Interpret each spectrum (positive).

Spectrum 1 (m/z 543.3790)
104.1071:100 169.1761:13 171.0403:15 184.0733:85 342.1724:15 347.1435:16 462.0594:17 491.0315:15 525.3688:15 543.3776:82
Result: Losses from the precursor: H2O to 525.3688. Formula candidates: C32H51N2O5+ (score 0.82, explains 54%). If right, neutral C32H50N2O5, [M+H]+. Under C32H51N2O5+: main product ions: 525.3688 C32H49N2O4+, 171.0403 C6H7N2O4+, 104.1071 C5H14NO+. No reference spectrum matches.

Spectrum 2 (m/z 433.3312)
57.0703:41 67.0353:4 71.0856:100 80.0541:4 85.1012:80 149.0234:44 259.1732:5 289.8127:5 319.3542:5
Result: Likely formula C27H44O4 ([M+H]+, ion C27H45O4+). Likely class: Benzene and substituted derivatives.
Ranked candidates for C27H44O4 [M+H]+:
- CC(C)CCCCCCCOC(=O)c1ccccc1C(=O)OCCCCCCC(C)C 14%
- 2-O-decyl 1-O-nonyl benzene-1,2-dicarboxylate, CCCCCCCCCCOC(=O)c1ccccc1C(=O)OCCCCCCCCC 9%
- not listed 77%
Peaks:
- 149.0234 = C8H5O3+
- 85.1012 = C6H13+
- 71.0856 = C5H11+
- 57.0703 = C4H9+

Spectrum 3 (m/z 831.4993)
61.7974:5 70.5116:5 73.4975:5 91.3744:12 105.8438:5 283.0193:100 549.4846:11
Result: Likely formula C41H77O13P ([M+Na]+, ion C41H77NaO13P+). Likely class: Glycerophospholipids.
Peaks:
- 549.4846 = C33H66NaO4+
- 283.0193 = C6H13NaO9P+

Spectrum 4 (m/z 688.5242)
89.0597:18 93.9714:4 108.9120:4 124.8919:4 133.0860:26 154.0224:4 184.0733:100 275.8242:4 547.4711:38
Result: Fragments with one fitting formula: 133.0860 C6H13O3+, 89.0597 C4H9O2+. Often a marker: 133.0860 (polyethylene glycol unit), 89.0597 (polyethylene glycol unit); isomers are possible. Formula: undetermined. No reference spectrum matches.

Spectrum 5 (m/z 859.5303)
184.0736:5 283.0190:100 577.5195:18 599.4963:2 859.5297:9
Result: Likely formula C43H81O13P ([M+Na]+, ion C43H81NaO13P+). Likely class: Glycerophospholipids.
Peaks:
- 859.5297 = C43H81NaO13P+ precursor
- 577.5195 = C37H69O4+
- 283.0190 = C6H13NaO9P+

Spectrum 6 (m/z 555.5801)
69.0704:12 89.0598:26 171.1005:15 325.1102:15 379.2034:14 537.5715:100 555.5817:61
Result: Fragments with one fitting formula: 89.0598 C4H9O2+, 69.0704 C5H9+. Often a marker: 89.0598 (polyethylene glycol unit); isomers are possible. Formula: undetermined. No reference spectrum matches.

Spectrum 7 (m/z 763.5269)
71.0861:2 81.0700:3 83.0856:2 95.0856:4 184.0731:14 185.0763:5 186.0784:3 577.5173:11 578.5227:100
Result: Ion formula probably C42H77NaO8P+. Another ion of the same compound would help confirm this.
Peaks:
- 184.0731 = C9H12O4+•
- 95.0856 = C7H11+

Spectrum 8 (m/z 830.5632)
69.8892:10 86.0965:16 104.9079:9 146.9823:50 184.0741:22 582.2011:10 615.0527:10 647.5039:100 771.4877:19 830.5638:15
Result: Likely formula C46H82NO8P ([M+Na]+, ion C46H82NNaO8P+). Likely class: Glycerophospholipids.
Peaks:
- 830.5638 = C46H82NNaO8P+ precursor
- 146.9823 = C2H5NaO4P+
- 86.0965 = C5H12N+

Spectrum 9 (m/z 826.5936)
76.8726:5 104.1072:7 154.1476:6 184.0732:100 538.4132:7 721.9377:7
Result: Ion formula probably C46H85NO9P+.
Peaks:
- 184.0732 = C5H15NO4P+
- 104.1072 = C5H14NO+

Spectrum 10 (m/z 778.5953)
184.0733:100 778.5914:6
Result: Likely the lipid PC 34:0;O (C42H85NO9P, [M]+).
Peaks:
- 778.5914 = C42H85NO9P+ precursor
- 184.0733 = C5H15NO4P+

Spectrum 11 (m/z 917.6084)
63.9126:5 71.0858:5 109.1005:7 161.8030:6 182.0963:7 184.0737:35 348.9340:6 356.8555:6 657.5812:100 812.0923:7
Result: Fragments with one fitting formula: 109.1005 C8H13+, 71.0858 C5H11+. Formula: undetermined. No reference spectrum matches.

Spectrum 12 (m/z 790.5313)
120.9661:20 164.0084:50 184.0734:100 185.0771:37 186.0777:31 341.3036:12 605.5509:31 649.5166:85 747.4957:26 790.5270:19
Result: Ion formula probably C43H78NNaO8P+.
Peaks:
- 790.5270 = C43H78NNaO8P+ precursor
- 747.4957 = C41H73NaO8P+ loss of C2H5N
- 649.5166 = C41H70NaO4+ loss of C2H8NO4P
- 605.5509 = C39H73O4+ loss of C4H5NNaO4P
- 164.0084 = C2H8NNaO4P+

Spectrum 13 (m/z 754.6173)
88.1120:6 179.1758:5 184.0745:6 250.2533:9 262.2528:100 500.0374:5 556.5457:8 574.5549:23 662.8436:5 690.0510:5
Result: Losses from the precursor: C6H12O6 to 574.5549. Fragments with one fitting formula: 88.1120 C5H14N+. Formula: undetermined. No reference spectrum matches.

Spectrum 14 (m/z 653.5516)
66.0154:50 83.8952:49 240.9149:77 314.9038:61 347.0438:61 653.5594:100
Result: Reads as inorganic or metal-containing ion.

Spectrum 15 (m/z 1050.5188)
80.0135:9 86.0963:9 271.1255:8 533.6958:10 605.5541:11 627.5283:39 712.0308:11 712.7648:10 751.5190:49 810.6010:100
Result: Fragments with one fitting formula: 86.0963 C5H12N+, 80.0135 C4H2NO+. Formula: undetermined. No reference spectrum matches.

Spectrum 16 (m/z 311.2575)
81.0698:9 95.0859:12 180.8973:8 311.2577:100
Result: Ion formula probably C19H35O3+.
Peaks:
- 311.2577 = C19H35O3+ precursor
- 95.0859 = C7H11+
- 81.0698 = C6H9+

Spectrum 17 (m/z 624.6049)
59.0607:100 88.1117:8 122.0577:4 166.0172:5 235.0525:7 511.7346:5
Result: Fragments with one fitting formula: 88.1117 C5H14N+, 59.0607 C2H7N2+. Formula: undetermined. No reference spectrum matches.

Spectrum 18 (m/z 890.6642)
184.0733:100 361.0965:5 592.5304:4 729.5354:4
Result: Likely the lipid PC 44:6 (C52H92NO8P, [M+H]+).
Peaks:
- 592.5304 = C37H70NO4+
- 184.0733 = C5H15NO4P+

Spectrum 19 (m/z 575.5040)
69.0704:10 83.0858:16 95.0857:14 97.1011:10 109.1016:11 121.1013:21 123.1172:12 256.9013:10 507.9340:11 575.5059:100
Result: Ion formula probably C37H67O4+.
Peaks:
- 575.5059 = C37H67O4+ precursor
- 123.1172 = C9H15+
- 121.1013 = C9H13+
- 109.1016 = C8H13+
- 97.1011 = C7H13+
- 95.0857 = C7H11+
- 83.0858 = C6H11+
- 69.0704 = C5H9+

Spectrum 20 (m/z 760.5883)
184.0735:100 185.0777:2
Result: Ion formula probably C42H83NO8P+.
Peaks:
- 184.0735 = C5H15NO4P+

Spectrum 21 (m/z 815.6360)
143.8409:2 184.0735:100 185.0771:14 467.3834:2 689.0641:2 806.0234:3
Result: Likely the lipid PC 38:2 (C46H88NO8P, [M+H]+). The selected precursor is its M+1 isotope peak.

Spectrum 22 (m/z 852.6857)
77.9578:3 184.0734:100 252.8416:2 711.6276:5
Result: Likely the lipid PC O-42:4 (C50H94NO7P, [M+H]+).
Peaks:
- 711.6276 = C47H83O4+ loss of C3H12NO3P
- 184.0734 = C5H15NO4P+

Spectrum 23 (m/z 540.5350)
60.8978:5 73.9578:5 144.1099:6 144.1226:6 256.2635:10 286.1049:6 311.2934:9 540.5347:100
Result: Ion formula C34H70NO3+; adduct and structure open.

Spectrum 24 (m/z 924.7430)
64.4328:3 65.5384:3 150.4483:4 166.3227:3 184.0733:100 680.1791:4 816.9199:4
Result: Likely the lipid PC 46:3 (C54H102NO8P, [M+H]+).
Peaks:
- 184.0733 = C5H15NO4P+

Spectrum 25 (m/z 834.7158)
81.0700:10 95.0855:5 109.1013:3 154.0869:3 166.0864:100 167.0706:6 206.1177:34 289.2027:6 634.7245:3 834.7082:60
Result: Fragments with one fitting formula: 167.0706 C9H11O3+, 95.0855 C7H11+, 81.0700 C6H9+. Formula: undetermined. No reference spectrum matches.

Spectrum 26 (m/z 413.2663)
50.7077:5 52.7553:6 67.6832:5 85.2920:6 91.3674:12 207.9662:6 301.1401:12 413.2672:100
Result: Ion formula probably C24H38NaO4+. This scan alone may not settle the call.

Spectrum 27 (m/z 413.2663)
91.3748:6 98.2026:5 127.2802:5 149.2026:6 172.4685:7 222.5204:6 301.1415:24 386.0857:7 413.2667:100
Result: Ion formula probably C24H38NaO4+. This scan alone may not settle the call.

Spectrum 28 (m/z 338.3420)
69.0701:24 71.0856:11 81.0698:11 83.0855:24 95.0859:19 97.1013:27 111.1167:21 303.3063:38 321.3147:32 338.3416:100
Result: Ion formula C22H44NO+; adduct and structure open. Likely class: Fatty Acyls.
Peaks:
- 338.3416 = C22H44NO+ precursor
- 321.3147 = C22H41O+ loss of NH3
- 111.1167 = C8H15+
- 97.1013 = C7H13+
- 95.0859 = C7H11+
- 83.0855 = C6H11+
- 81.0698 = C6H9+
- 71.0856 = C5H11+
- 69.0701 = C5H9+

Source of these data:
Organism: Homo sapiens
Instrument: Thermo Q Exactive Orbitrap
Genotype: THEM6 knockout 2 (CRISPR)
Material: prostate cancer cells
Extract: butanol-methanol 1:1
Strain: 22Rv1
Sample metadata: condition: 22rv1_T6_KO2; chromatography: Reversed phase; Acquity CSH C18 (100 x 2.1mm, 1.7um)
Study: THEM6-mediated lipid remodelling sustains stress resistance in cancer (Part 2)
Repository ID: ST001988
